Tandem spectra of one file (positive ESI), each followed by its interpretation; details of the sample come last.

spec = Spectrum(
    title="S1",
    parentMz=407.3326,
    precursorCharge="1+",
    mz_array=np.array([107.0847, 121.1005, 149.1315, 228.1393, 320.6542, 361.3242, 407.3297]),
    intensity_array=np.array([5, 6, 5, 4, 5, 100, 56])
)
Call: Composition C23H45NNaO3+; not identified further. The selected precursor is its M+1 isotope peak. Observed at 508 s. Collision energy 27.

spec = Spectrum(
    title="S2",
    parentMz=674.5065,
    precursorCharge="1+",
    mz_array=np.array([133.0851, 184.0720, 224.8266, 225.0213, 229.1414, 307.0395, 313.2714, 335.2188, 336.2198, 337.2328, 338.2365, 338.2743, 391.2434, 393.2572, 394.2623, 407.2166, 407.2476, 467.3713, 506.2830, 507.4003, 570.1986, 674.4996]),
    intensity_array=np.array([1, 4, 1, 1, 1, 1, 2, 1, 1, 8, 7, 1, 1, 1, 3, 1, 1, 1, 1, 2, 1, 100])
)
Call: Fragments with one fitting formula: 133.0851 C6H13O3+. Observed at 508 s. Collision energy 27.

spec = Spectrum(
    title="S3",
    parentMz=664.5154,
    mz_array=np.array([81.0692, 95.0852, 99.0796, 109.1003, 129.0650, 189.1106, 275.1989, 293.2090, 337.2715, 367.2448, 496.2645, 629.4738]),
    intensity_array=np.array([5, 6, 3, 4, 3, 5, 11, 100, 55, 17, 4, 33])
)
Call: Best ion formula, uncertain: C39H70NO7+. Observed at 508 s. Collision energy 27.
Annotated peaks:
  629.4738 = C39H65O6+ loss of H2O + NH3
  367.2448 = C21H35O5+
  337.2715 = C21H37O3+
  293.2090 = C18H29O3+
  275.1989 = C18H27O2+
  189.1106 = C9H17O4+
  109.1003 = C8H13+
  95.0852 = C7H11+
  81.0692 = C6H9+

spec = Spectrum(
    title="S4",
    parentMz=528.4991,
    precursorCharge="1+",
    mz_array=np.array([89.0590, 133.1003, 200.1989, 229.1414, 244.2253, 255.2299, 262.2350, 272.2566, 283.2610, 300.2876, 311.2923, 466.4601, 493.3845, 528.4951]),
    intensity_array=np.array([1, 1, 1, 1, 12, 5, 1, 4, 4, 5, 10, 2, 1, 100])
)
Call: Best ion formula, uncertain: C32H66NO4+. This spectrum alone may not be enough to confirm it. Confidence 0.81. Observed at 510 s. Collision energy 27.
Annotated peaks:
  528.4951 = precursor
  466.4601 = C30H60NO2+ loss of C2H6O2
  311.2923 = C20H39O2+
  300.2876 = C18H38NO2+
  283.2610 = C18H35O2+
  272.2566 = C16H34NO2+
  262.2350 = C14H32NO3+
  255.2299 = C16H31O2+
  244.2253 = C14H30NO2+
  229.1414 = C12H21O4+
  200.1989 = C12H26NO+
  133.1003 = C10H13+

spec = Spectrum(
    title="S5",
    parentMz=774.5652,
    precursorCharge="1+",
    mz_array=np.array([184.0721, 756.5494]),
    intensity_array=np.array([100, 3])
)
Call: Probably PC 34:2;O, C42H80NO9P, as [M+H]+. Confidence 0.87. Observed at 511 s. Collision energy 27.
Annotated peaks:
  184.0721 = C5H15NO4P+

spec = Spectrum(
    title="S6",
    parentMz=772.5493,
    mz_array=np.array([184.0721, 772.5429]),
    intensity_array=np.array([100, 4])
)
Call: Probably PC 34:3;O, C42H78NO9P, as [M+H]+. Confidence 0.87. Observed at 513 s. Collision energy 27.
Annotated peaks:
  772.5429 = precursor
  184.0721 = C5H15NO4P+

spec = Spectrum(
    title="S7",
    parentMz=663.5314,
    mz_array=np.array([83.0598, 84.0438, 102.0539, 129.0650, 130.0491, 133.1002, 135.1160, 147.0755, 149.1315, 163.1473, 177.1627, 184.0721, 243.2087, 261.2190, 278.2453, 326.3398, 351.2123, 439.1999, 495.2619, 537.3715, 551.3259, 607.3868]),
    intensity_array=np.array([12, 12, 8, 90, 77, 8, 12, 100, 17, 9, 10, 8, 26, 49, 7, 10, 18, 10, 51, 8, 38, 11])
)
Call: Likely formula C39H70N2O6 ([M+H]+, ion C39H71N2O6+). Confidence 0.90. Observed at 514 s. Collision energy 27.
Annotated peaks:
  326.3398 = C21H44NO+
  278.2453 = C18H32NO+
  261.2190 = C18H29O+
  243.2087 = C18H27+
  177.1627 = C13H21+
  163.1473 = C12H19+
  149.1315 = C11H17+
  147.0755 = C5H11N2O3+
  135.1160 = C10H15+
  133.1002 = C10H13+
  130.0491 = C5H8NO3+
  129.0650 = C5H9N2O2+
  102.0539 = C4H8NO2+
  84.0438 = C4H6NO+
  83.0598 = C4H7N2+
Candidates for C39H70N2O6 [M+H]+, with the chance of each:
  CCCCCC=CCC=CC(CCCCCCC(=O)NC(CCC(N)=O)C(=O)O)OC(=O)CCCCCCCCCCCCCCC (in silico) (19%)
  none of these (81%)

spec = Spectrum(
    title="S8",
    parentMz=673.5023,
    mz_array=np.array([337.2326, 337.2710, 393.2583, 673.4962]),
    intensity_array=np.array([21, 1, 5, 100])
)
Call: Likely formula C39H70O7 ([M+Na]+, ion C39H70NaO7+). Confidence 0.77. Observed at 514 s. Collision energy 27.
Annotated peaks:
  673.4962 = precursor
  393.2583 = C21H38NaO5+
  337.2710 = C21H37O3+
  337.2326 = C18H34NaO4+

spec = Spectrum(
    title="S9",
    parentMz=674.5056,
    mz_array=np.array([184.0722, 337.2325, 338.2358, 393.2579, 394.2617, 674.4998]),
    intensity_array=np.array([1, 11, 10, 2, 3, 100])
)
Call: Best ion formula, uncertain: C39H70NaO7+. Observed at 515 s. Collision energy 27.

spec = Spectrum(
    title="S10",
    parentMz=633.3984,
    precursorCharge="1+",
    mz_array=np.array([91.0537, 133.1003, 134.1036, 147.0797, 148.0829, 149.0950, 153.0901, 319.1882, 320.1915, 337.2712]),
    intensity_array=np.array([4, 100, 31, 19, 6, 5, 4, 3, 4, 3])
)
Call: Fragments with one fitting formula: 133.1003 C10H13+. Ranked ion formulas (unconfirmed): C30H58N4O8P+ (100% of fragment height). Observed at 515 s. Collision energy 27.

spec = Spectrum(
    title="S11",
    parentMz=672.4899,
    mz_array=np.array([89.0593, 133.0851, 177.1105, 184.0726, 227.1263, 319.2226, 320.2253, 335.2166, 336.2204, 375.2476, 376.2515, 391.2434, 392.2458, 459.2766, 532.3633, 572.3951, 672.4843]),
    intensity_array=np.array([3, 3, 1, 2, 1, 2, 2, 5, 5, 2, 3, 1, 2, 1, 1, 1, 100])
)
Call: Fragments with one fitting formula: 133.0851 C6H13O3+, 89.0593 C4H9O2+. Often a marker: 133.0851 (polyethylene glycol unit), 89.0593 (polyethylene glycol unit); isomers are possible. Observed at 515 s. Collision energy 27.

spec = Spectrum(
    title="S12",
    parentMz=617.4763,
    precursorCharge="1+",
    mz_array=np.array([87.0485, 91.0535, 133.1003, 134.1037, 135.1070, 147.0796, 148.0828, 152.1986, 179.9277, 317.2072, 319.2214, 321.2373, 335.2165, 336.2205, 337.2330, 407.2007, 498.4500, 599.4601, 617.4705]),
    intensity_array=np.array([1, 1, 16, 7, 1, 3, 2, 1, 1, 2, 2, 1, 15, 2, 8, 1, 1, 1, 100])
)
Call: Likely formula C36H66O6 ([M+Na]+, ion C36H66NaO6+). Class: Fatty Acyls. This scan alone may not settle the call. Confidence 0.84. Observed at 515 s. Collision energy 27.
Annotated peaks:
  617.4705 = precursor
  599.4601 = C36H64NaO5+ loss of H2O
  337.2330 = C18H34NaO4+
  335.2165 = C18H32NaO4+
  321.2373 = C18H34NaO3+
  319.2214 = C18H32NaO3+
  317.2072 = C18H30NaO3+
  147.0796 = C10H11O+
  133.1003 = C10H13+
  91.0535 = C7H7+

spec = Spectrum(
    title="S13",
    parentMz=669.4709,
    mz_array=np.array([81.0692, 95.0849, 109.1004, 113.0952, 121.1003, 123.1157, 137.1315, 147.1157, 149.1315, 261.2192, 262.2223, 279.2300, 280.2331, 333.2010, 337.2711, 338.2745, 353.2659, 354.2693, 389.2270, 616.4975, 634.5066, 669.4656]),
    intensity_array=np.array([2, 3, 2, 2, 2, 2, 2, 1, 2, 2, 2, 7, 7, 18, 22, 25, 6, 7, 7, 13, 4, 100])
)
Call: Best ion formula, uncertain: C39H66NaO7+. This ion alone may not settle the call. Confidence 0.74. The spectrum may be mixed. Observed at 515 s. Collision energy 27.
Annotated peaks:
  669.4656 = precursor
  389.2270 = C21H34NaO5+
  353.2659 = C21H37O4+
  337.2711 = C21H37O3+
  333.2010 = C18H30NaO4+
  279.2300 = C18H31O2+
  261.2192 = C18H29O+
  149.1315 = C11H17+
  147.1157 = C11H15+
  137.1315 = C10H17+
  123.1157 = C9H15+
  121.1003 = C9H13+
  113.0952 = C7H13O+
  109.1004 = C8H13+
  95.0849 = C7H11+
  81.0692 = C6H9+

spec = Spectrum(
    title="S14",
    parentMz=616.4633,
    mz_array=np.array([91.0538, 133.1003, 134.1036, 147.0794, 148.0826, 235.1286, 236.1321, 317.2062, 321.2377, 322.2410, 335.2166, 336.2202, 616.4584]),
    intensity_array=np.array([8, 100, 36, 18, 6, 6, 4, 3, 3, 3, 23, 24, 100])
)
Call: Likely formula C36H64O6 ([M+Na]+, ion C36H64NaO6+). The selected precursor is its M+1 isotope peak. Confidence 0.89. The spectrum may be mixed. Observed at 516 s. Collision energy 27.

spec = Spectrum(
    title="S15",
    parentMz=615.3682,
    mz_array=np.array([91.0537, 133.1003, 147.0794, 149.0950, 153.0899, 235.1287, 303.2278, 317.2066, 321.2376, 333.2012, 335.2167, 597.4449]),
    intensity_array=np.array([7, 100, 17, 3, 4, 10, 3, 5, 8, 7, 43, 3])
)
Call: Fragments with one fitting formula: 133.1003 C10H13+, 91.0537 C7H7+. Observed at 516 s. Collision energy 27.

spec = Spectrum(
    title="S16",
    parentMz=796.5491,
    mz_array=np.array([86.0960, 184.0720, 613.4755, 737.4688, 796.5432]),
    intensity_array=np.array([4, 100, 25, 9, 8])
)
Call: Best ion formula, uncertain: C42H80NNaO9P+. This ion alone may not settle the call. Confidence 0.51. Observed at 517 s. Collision energy 27.
Annotated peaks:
  796.5432 = precursor
  737.4688 = C39H71NaO9P+ loss of C3H9N

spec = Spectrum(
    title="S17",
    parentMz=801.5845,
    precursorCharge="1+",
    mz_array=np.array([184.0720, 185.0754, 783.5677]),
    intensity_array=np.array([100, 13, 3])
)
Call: Probably PC 36:3;O, C44H82NO9P, as [M+H]+. The selected precursor is its M+1 isotope peak. Confidence 0.81. Observed at 517 s. Collision energy 27.

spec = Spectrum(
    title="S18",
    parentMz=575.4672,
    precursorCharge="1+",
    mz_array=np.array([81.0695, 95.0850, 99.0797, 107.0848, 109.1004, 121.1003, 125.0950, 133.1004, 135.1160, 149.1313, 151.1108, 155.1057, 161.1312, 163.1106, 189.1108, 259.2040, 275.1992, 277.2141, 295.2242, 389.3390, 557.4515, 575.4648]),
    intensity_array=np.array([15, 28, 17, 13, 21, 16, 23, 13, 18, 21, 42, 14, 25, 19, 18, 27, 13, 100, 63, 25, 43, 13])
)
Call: Best ion formula, uncertain: C36H63O5+. This scan alone may not settle the call. Confidence 0.76. Observed at 517 s. Collision energy 27.
Annotated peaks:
  575.4648 = precursor
  557.4515 = C36H61O4+ loss of H2O
  389.3390 = C26H45O2+ loss of C10H18O3
  295.2242 = C18H31O3+
  277.2141 = C18H29O2+
  275.1992 = C18H27O2+
  259.2040 = C18H27O+
  189.1108 = C9H17O4+
  163.1106 = C11H15O+
  161.1312 = C12H17+
  155.1057 = C9H15O2+
  151.1108 = C10H15O+
  149.1313 = C11H17+
  135.1160 = C10H15+
  133.1004 = C10H13+
  125.0950 = C8H13O+
  121.1003 = C9H13+
  109.1004 = C8H13+
  107.0848 = C8H11+
  99.0797 = C6H11O+
  95.0850 = C7H11+
  81.0695 = C6H9+

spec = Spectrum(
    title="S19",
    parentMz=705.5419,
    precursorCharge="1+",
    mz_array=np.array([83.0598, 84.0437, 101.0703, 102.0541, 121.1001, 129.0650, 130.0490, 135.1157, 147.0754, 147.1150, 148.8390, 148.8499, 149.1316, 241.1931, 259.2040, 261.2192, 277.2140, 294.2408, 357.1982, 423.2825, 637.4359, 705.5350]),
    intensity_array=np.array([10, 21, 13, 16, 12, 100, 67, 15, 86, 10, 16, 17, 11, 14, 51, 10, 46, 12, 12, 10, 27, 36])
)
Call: Fragments with one fitting formula: 149.1316 C11H17+, 147.0754 C5H11N2O3+, 135.1157 C10H15+, 130.0490 C5H8NO3+, 129.0650 C5H9N2O2+, 121.1001 C9H13+, 102.0541 C4H8NO2+, 101.0703 C4H9N2O+, 84.0437 C4H6NO+, 83.0598 C4H7N2+. Often a marker: 84.0437 (glutamate or glutamine fragment); isomers are possible. Observed at 518 s. Collision energy 27.

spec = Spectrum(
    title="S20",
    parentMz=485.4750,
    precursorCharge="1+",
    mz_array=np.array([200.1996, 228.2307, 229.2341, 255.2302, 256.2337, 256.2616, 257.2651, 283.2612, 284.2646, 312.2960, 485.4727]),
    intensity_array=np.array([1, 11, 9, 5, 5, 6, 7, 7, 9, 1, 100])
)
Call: Best ion formula, uncertain: C30H62NO3+. The selected precursor is its M+1 isotope peak. Observed at 518 s. Collision energy 27.

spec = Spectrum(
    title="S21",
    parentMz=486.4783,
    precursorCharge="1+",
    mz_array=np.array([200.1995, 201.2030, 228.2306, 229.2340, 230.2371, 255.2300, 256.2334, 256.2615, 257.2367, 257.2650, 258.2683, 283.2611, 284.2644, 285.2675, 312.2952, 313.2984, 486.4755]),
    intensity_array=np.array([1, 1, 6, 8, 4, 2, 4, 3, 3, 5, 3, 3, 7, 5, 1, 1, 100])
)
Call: Best ion formula, uncertain: C30H62NO3+. The selected precursor is its M+2 isotope peak. Observed at 518 s. Collision energy 27.

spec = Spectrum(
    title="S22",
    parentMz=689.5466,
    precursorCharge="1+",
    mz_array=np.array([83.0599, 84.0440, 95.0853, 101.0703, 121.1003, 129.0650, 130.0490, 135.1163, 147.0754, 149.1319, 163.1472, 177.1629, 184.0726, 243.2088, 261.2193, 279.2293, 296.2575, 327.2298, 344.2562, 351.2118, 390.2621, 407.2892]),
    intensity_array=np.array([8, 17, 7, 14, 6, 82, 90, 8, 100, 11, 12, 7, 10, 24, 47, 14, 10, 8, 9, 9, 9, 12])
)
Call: Likely formula C41H72N2O6 ([M+H]+, ion C41H73N2O6+). Confidence 0.88. Observed at 519 s. Collision energy 27.
Annotated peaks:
  407.2892 = C23H39N2O4+
  390.2621 = C23H36NO4+
  344.2562 = C22H34NO2+
  327.2298 = C22H31O2+
  296.2575 = C18H34NO2+
  279.2293 = C18H31O2+
  261.2193 = C18H29O+
  243.2088 = C18H27+
  184.0726 = C9H12O4+•
  177.1629 = C13H21+
  163.1472 = C12H19+
  149.1319 = C11H17+
  147.0754 = C5H11N2O3+
  135.1163 = C10H15+
  130.0490 = C5H8NO3+
  129.0650 = C5H9N2O2+
  121.1003 = C9H13+
  101.0703 = C4H9N2O+
  95.0853 = C7H11+
  84.0440 = C4H6NO+
  83.0599 = C4H7N2+
Candidates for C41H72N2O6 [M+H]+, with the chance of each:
  CCCCCCCCC=CCCCCCCCC(=O)OC(C)CCCC=CCC=CCCCCCCCC(=O)NC(CCC(N)=O)C(=O)O (in silico) (7%)
  CCCCCC=CCC=CC(CCCCCCC(=O)NC(CCC(N)=O)C(=O)O)OC(=O)CCCCCCCC=CCCCCCCCC (in silico) (5%)
  none of these (88%)

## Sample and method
Sample origin: Helicoverpa armigera
MS platform: Thermo Fusion Tribrid Orbitrap
Study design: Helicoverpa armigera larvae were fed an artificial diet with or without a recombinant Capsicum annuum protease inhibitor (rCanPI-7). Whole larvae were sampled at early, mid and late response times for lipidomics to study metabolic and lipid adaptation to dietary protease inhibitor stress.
Medium: artificial diet
Time: early response (0.5-6 h)
Method: positive mode
Treatment: artificial diet (control)
Material: whole larvae
Project: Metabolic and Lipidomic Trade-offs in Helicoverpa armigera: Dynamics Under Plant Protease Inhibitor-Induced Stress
